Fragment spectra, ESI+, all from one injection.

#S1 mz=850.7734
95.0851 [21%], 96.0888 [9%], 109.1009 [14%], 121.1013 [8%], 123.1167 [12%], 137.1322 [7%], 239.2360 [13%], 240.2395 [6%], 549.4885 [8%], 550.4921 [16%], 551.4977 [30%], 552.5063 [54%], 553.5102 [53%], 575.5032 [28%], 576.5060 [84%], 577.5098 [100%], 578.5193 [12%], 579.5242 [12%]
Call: Ion formula C53H102NO6+; adduct and structure open. The selected precursor is its M+2 isotope peak. It comes off at 27.6 min.

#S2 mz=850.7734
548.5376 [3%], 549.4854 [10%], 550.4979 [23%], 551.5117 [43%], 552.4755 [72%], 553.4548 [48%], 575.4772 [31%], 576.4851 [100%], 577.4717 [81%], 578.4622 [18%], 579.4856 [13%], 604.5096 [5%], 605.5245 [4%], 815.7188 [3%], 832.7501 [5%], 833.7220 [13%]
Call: Ion formula probably C53H102NO6+. The selected precursor is its M+2 isotope peak. It comes off at 27.6 min.

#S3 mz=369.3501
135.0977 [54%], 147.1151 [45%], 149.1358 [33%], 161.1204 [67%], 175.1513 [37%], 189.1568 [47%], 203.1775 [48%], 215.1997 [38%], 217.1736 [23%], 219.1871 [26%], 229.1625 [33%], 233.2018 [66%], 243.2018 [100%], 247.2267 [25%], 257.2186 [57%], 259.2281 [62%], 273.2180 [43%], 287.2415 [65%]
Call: Ion formula C27H45+; adduct and structure open. A better scan would help confirm this. Much of the strong signal is not assigned to this ion. It comes off at 27.7 min.

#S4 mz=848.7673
313.2902 [2%], 547.5328 [3%], 549.5578 [49%] "C37H73O2+", 551.5012 [82%] "C35H67O4+", 575.5190 [100%], 576.2328 [2%], 577.5010 [38%], 579.4979 [3%], 603.5287 [8%], 831.7686 [10%] "C53H101NO5+•"
Call: Ion formula probably C53H102NO6+. A better scan would help confirm this. Confidence 0.76. It comes off at 27.7 min.

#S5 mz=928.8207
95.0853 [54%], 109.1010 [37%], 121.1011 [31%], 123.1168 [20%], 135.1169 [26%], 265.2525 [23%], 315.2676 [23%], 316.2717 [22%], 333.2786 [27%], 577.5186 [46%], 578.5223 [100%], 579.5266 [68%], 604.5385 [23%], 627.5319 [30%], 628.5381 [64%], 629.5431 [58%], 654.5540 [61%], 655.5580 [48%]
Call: Ion formula C59H108NO6+; adduct and structure open. The selected precursor is its M+2 isotope peak. Confidence 0.92. It comes off at 27.8 min.

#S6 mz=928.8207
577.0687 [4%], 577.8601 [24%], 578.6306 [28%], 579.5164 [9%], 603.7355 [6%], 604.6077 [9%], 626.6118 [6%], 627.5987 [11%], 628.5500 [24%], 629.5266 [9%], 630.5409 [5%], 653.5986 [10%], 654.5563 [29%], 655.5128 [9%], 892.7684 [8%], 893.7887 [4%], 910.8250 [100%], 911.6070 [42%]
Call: Ion formula probably C59H108NO6+. The selected precursor is its M+2 isotope peak. It comes off at 27.8 min.

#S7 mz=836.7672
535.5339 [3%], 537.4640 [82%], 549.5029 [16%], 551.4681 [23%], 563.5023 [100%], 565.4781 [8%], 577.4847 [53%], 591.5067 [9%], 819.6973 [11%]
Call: Likely formula C52H98O6 ([M+NH4]+, ion C52H102NO6+). Much of the strong signal is not assigned to this ion. It comes off at 27.8 min.

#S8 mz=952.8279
315.3008 [2%], 341.3244 [2%], 577.5450 [14%], 603.5624 [31%], 605.5674 [6%], 606.5671 [6%], 607.5710 [4%], 651.6046 [13%] "C45H79O2+", 653.5521 [38%] "C43H73O4+", 655.5666 [8%] "C43H75O4+", 679.5719 [17%] "C41H77NO6+•", 917.8182 [6%], 935.8013 [100%] "C61H107O6+ (NH3 lost)"
Call: Likely formula C61H106O6 ([M+NH4]+, ion C61H110NO6+). Likely class: Glycerolipids. A better scan would help confirm this. Confidence 0.91. It comes off at 27.8 min.

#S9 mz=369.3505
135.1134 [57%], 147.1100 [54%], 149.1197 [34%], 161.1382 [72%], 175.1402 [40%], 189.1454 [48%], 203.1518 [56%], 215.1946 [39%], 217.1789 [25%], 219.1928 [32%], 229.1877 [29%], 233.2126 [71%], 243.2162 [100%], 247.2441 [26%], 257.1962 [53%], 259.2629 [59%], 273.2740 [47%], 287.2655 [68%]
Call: Ion formula probably C27H45+. A better scan would help confirm this. Much of the strong signal is not assigned to this ion. It comes off at 27.8 min.

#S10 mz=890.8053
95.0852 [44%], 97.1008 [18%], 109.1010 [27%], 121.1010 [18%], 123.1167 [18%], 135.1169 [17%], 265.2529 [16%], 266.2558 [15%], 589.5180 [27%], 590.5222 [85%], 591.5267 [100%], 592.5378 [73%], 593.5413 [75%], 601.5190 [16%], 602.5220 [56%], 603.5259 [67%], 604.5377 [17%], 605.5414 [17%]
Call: Ion formula probably C56H106NO6+. The selected precursor is its M+2 isotope peak. It comes off at 27.8 min.

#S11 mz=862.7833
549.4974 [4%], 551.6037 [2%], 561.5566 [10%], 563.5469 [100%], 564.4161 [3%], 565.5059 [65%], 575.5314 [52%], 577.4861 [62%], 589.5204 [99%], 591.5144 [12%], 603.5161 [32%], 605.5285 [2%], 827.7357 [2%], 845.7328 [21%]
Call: Ion formula C54H104NO6+; adduct and structure open. It comes off at 27.9 min.

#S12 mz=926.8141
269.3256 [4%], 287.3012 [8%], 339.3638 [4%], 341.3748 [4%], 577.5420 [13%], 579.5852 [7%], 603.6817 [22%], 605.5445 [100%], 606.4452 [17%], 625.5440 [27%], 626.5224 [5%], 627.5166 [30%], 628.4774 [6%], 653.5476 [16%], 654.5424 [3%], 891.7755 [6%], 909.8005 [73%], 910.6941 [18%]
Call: Ion formula probably C59H108NO6+. It comes off at 27.9 min.

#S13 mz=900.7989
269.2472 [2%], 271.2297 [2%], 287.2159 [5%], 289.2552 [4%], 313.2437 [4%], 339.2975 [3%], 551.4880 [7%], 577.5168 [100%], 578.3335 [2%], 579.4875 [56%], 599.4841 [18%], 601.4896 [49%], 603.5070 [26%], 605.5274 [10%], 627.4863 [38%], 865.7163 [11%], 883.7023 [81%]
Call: Ion formula C57H106NO6+; adduct and structure open. Much of the strong signal is not assigned to this ion. It comes off at 27.9 min.

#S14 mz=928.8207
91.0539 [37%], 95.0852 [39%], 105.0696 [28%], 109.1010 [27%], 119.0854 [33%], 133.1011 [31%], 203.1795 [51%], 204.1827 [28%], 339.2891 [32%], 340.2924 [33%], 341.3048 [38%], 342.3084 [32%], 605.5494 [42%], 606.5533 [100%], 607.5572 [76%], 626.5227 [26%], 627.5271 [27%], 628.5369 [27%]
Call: Ion formula C59H108NO6+; adduct and structure open. The selected precursor is its M+2 isotope peak. Confidence 0.91. It comes off at 27.9 min.

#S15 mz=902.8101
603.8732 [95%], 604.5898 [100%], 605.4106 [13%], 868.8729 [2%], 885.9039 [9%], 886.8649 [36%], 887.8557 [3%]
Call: Ion formula probably C57H108NO6+. A better scan would help confirm this. Much of the strong signal is not assigned to this ion. It comes off at 27.9 min.

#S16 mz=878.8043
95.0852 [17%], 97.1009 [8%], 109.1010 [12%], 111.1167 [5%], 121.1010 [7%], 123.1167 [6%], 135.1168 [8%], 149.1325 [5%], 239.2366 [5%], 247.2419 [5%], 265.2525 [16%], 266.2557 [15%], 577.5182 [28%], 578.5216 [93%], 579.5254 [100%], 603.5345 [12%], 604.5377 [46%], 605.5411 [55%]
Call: Ion formula C55H106NO6+; adduct and structure open. The selected precursor is its M+2 isotope peak. It comes off at 27.9 min.

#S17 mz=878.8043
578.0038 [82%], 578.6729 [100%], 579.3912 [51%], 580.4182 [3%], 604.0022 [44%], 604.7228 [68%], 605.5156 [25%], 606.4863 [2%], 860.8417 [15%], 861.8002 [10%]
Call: Ion formula probably C55H106NO6+. The selected precursor is its M+2 isotope peak. It comes off at 27.9 min.

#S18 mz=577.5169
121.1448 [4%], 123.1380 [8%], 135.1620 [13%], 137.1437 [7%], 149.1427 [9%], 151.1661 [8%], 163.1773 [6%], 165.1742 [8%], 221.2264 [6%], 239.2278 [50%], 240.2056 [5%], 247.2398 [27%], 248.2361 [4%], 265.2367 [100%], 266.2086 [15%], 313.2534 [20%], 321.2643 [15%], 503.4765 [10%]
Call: Ion formula C37H69O4+; adduct and structure open. A better scan would help confirm this. Much of the strong signal is not assigned to this ion. It comes off at 27.9 min.

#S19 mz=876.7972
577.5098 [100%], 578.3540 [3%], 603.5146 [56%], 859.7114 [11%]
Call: Ion formula C55H106NO6+; adduct and structure open. A better scan would help confirm this. It comes off at 28.0 min.

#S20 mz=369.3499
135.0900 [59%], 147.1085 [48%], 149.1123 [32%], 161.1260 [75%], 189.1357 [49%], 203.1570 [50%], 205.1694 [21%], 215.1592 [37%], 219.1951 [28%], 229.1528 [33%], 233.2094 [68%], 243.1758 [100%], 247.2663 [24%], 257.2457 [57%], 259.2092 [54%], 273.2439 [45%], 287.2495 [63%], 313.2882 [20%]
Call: Ion formula probably C27H45+. A better scan would help confirm this. Much of the strong signal is not assigned to this ion. It comes off at 28.0 min.

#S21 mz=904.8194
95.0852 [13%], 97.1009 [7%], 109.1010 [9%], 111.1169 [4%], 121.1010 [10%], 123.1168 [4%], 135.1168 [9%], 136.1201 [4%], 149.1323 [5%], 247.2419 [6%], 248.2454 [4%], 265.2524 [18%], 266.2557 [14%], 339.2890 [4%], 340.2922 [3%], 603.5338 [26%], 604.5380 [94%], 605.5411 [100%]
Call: Ion formula probably C57H108NO6+. The selected precursor is its M+2 isotope peak. It comes off at 28.0 min.

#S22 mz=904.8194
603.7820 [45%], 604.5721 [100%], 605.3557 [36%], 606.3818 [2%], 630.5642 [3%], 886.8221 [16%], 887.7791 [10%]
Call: Ion formula probably C57H108NO6+. The selected precursor is its M+2 isotope peak. It comes off at 28.0 min.

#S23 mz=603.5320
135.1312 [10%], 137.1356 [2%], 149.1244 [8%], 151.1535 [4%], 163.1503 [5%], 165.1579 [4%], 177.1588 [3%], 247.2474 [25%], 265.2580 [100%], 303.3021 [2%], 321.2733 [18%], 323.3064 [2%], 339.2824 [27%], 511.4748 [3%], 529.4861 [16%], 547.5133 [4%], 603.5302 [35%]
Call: Ion formula C39H71O4+; adduct and structure open. Much of the strong signal is not assigned to this ion. It comes off at 28.0 min.

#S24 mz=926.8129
269.1820 [4%], 287.2153 [8%], 339.2800 [2%], 341.2636 [3%], 605.5002 [100%] "C37H67NO5+•", 625.4783 [25%], 627.4754 [24%], 891.7453 [3%], 909.7337 [44%]
Call: Ion formula probably C59H108NO6+. A better scan would help confirm this. Confidence 0.78. It comes off at 28.0 min.

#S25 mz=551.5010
95.0852 [60%] "C7H11+", 96.0885 [2%], 97.1008 [18%] "C7H13+", 109.1009 [42%] "C8H13+", 110.1042 [2%], 111.1166 [6%] "C8H15+", 123.1167 [25%] "C9H15+", 124.1202 [1%], 125.1323 [4%] "C9H17+", 137.1324 [12%] "C10H17+", 139.1480 [1%], 151.1480 [5%] "C11H19+", 165.1636 [3%] "C12H21+", 179.1791 [2%], 221.2263 [7%] "C16H29+", 239.2367 [30%] "C16H31O+", 240.2402 [3%], 551.5029 [100%] "C35H67O4+ (precursor)"
Call: Ion formula C35H67O4+; adduct and structure open. Confidence 1.00. It comes off at 28.0 min.

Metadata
Species: Homo sapiens
Method: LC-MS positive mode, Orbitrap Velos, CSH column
Extract: modified Folch chloroform/methanol
Material: plasma
Title: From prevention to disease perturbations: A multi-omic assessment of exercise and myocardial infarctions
